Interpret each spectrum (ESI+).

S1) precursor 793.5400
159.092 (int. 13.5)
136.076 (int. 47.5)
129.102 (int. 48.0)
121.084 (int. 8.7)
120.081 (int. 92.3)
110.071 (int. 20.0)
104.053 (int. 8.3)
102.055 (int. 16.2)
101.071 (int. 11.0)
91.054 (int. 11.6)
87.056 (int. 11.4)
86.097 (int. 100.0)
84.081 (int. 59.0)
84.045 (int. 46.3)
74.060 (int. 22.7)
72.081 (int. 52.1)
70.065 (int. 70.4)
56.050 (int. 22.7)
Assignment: By mass alone: 159.092 C10H11N2+, 136.076 C8H10NO+, 129.102 C6H13N2O+, 120.081 C8H10N+, 110.071 C5H8N3+, 102.055 C4H8NO2+, 101.071 C4H9N2O+, 91.054 C7H7+, 87.056 C3H7N2O+, 86.097 C5H12N+, 84.081 C5H10N+, 84.045 C4H6NO+, 74.060 C3H8NO+, 72.081 C4H10N+, 70.065 C4H8N+, 56.050 C3H6N+. tR 5.0 min.

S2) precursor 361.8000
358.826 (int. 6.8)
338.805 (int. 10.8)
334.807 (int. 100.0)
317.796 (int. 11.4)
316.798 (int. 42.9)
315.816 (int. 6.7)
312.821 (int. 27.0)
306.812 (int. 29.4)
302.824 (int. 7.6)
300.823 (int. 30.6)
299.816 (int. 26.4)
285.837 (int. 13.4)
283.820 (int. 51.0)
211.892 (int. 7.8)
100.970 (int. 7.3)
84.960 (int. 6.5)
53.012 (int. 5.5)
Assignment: Likely inorganic or metal-containing ion. (p = 0.65). tR 12.2 min.

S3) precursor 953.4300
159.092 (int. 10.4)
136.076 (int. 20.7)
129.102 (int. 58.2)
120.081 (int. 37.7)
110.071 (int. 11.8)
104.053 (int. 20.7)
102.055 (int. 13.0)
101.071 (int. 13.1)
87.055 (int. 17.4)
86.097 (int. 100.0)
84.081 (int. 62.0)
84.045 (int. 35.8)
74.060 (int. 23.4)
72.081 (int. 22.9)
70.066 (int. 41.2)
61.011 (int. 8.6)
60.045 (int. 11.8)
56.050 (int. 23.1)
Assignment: By mass alone: 159.092 C10H11N2+, 136.076 C8H10NO+, 129.102 C6H13N2O+, 120.081 C8H10N+, 110.071 C5H8N3+, 102.055 C4H8NO2+, 101.071 C4H9N2O+, 87.055 C3H7N2O+, 86.097 C5H12N+, 84.081 C5H10N+, 84.045 C4H6NO+, 74.060 C3H8NO+, 72.081 C4H10N+, 70.066 C4H8N+, 60.045 C2H6NO+, 56.050 C3H6N+. tR 5.4 min.

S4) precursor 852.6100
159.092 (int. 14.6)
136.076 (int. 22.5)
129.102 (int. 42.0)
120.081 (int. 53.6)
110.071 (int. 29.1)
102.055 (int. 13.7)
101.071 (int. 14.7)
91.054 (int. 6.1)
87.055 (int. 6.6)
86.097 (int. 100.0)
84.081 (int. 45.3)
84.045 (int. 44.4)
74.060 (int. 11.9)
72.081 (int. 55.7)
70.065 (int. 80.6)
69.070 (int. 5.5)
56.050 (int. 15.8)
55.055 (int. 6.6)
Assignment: By mass alone: 159.092 C10H11N2+, 136.076 C8H10NO+, 129.102 C6H13N2O+, 120.081 C8H10N+, 110.071 C5H8N3+, 102.055 C4H8NO2+, 101.071 C4H9N2O+, 91.054 C7H7+, 87.055 C3H7N2O+, 86.097 C5H12N+, 84.081 C5H10N+, 84.045 C4H6NO+, 74.060 C3H8NO+, 72.081 C4H10N+, 70.065 C4H8N+, 69.070 C5H9+, 56.050 C3H6N+, 55.055 C4H7+. tR 4.9 min.

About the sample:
Species: Mus musculus
Instrument: Q Exactive
Preparation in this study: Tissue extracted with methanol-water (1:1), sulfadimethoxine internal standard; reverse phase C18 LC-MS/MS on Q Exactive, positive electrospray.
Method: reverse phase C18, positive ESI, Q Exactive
Extract: methanol-water (1:1)
Title: ABX 3D Mouse Plates 1-16
